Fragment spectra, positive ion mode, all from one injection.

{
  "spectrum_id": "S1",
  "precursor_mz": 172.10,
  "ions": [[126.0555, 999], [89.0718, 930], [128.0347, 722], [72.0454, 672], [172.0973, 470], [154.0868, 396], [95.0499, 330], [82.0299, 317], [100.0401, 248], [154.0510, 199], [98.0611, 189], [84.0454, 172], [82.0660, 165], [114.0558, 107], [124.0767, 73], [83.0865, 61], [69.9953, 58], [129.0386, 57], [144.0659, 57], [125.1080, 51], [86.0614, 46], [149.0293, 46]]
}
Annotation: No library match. No confident formula. Retention time: 7.0 min.

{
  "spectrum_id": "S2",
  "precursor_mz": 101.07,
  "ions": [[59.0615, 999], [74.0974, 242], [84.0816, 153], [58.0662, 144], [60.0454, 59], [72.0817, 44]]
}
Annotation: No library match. No confident formula. Small ions: 60.0454 C2H6NO+, 59.0615 C2H7N2+. Retention time: 7.0 min.

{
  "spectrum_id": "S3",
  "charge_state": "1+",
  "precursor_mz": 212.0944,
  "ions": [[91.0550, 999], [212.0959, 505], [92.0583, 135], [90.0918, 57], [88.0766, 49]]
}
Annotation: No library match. No confident formula. Small ions: 91.0550 C7H7+, 90.0918 C4H12NO+. Commonly read as 91.0550 (benzyl or tropylium), though other structures fit. Retention time: 7.1 min.

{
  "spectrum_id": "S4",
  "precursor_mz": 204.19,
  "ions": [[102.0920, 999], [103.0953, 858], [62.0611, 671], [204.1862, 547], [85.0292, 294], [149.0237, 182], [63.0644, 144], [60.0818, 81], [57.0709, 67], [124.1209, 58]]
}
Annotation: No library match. No confident formula. Retention time: 7.1 min.

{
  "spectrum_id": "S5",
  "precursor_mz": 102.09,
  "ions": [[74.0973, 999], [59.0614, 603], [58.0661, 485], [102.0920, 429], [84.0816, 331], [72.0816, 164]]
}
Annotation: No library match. No confident formula. Small ions: 59.0614 C2H7N2+, 58.0661 C3H8N+. Retention time: 7.1 min.

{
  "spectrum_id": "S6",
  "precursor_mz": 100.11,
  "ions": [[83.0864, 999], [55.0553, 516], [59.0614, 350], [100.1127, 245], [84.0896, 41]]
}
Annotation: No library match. No confident formula. Retention time: 7.1 min.

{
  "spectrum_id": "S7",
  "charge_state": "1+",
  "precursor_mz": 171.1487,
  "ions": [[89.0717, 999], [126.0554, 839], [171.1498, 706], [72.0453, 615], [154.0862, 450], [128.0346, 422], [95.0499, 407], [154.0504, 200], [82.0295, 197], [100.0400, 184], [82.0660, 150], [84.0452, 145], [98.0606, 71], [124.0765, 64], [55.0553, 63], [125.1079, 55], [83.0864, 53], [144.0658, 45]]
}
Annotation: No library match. No confident formula. Small ions: 125.1079 C7H13N2+, 89.0717 C3H9N2O+, 84.0452 C4H6NO+, 83.0864 C6H11+, 82.0660 C5H8N+, 72.0453 C3H6NO+, 55.0553 C4H7+. Retention time: 7.1 min.

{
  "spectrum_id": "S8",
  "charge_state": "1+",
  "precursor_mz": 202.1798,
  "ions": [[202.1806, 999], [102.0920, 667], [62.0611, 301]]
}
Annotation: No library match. No confident formula. Small ions: 62.0611 C2H8NO+. Retention time: 7.2 min.

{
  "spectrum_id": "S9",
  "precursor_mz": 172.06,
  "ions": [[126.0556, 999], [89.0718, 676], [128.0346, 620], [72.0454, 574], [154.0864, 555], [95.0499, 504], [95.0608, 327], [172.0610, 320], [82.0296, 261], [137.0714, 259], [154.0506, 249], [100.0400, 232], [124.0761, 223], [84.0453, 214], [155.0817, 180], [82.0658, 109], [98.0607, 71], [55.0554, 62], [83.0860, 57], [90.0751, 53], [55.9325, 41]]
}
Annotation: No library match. No confident formula. Small ions: 128.0346 C5H6NO3+, 100.0400 C4H6NO2+, 95.0608 C5H7N2+, 84.0453 C4H6NO+, 82.0658 C5H8N+, 82.0296 C4H4NO+, 72.0454 C3H6NO+, 55.0554 C4H7+. Commonly read as 84.0453 (glutamate or glutamine fragment), though other structures fit. Retention time: 7.2 min.

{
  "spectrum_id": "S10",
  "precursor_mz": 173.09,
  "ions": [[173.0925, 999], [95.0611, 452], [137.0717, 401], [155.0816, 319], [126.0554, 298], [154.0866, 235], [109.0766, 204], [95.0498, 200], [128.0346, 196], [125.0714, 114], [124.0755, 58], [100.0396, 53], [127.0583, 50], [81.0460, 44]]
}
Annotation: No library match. No confident formula. Retention time: 7.2 min.

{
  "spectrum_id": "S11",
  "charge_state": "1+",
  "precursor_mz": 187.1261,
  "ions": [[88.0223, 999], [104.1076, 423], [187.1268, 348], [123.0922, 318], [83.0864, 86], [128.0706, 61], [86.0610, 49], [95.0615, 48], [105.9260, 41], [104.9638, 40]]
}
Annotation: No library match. No confident formula. Small ions: 83.0864 C6H11+. Retention time: 7.2 min.

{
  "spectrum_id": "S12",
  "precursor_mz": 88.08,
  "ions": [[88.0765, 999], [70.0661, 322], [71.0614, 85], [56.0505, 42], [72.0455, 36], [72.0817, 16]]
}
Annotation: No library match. No confident formula. Retention time: 7.2 min.

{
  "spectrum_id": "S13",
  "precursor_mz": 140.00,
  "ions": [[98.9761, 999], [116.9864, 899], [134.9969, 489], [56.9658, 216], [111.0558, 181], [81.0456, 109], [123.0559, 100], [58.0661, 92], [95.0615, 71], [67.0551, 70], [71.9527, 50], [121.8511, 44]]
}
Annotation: Reads as inorganic or metal-containing ion. Retention time: 7.2 min.

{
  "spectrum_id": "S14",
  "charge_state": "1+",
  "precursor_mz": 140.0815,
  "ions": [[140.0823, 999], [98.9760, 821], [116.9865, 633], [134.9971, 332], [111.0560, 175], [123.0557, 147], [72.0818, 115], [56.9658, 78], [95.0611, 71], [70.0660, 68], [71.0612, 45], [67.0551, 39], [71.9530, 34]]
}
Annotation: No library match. No confident formula. Small ions: 111.0560 C5H7N2O+, 95.0611 C5H7N2+, 72.0818 C4H10N+, 71.0612 C3H7N2+, 70.0660 C4H8N+. Retention time: 7.3 min.

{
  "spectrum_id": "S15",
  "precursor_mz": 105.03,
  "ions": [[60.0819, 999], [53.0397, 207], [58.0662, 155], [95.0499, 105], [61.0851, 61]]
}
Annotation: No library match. No confident formula. Retention time: 7.4 min.

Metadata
Source: Geodermatophilaceae_bacterium
MS platform: Q Exactive
Preparation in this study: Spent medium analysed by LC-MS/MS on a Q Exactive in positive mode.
This injection: strain: URHA0031; method: Q Exactive, positive mode, LC-MS/MS; material: spent medium; treatment: bacterial isolate incubation in plant exudates
Title: Avena isolates exudates uptake
Accession: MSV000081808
